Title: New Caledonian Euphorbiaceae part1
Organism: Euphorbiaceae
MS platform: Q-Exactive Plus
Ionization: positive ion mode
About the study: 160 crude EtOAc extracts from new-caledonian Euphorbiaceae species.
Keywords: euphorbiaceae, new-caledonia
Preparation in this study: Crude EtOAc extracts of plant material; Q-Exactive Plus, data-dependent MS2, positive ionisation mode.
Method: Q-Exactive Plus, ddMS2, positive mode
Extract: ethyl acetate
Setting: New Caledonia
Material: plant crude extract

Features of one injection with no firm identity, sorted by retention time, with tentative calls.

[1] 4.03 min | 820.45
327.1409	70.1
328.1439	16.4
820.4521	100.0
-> Composition C42H68NaO14+; not identified further. The selected precursor is its M+1 isotope peak.

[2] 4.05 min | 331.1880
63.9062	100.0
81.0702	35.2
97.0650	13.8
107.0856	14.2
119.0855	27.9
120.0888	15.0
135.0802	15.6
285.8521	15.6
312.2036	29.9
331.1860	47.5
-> By mass alone: 119.0855 C9H11+, 107.0856 C8H11+, 97.0650 C6H9O+, 81.0702 C6H9+.

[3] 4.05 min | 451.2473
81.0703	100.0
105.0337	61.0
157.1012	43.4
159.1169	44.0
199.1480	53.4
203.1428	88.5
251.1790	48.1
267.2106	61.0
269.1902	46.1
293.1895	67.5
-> By mass alone: 157.1012 C12H13+, 81.0703 C6H9+.
